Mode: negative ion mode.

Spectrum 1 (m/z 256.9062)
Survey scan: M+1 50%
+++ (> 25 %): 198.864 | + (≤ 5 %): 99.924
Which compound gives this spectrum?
Reads as inorganic or metal-containing ion. This scan alone may not settle the call. Confidence 0.78. RT = 116 s CE 21.5.

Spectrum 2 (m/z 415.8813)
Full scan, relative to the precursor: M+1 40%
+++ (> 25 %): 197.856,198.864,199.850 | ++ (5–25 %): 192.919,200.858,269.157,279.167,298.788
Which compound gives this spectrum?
Reads as inorganic or metal-containing ion. Confidence 0.80. RT = 116 s CE 21.5.

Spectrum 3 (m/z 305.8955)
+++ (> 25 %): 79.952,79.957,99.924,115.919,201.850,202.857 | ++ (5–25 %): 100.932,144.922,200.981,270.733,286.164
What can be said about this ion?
Reads as inorganic or metal-containing ion. Confidence 0.80. The spectrum may be mixed. RT = 117 s CE 21.5.

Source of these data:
Species: Solanum lycopersicum
MS platform: Thermo Q Exactive Plus Orbitrap
Preparation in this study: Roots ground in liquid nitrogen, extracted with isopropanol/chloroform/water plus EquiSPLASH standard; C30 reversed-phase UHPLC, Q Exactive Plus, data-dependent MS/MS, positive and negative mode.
Sample: method: C30 reversed phase, negative mode; strain: Moneymaker; extract: isopropanol/chloroform/methanol lipid extraction; material: roots; treatment: hypoxia (48 h waterlogging)
Study: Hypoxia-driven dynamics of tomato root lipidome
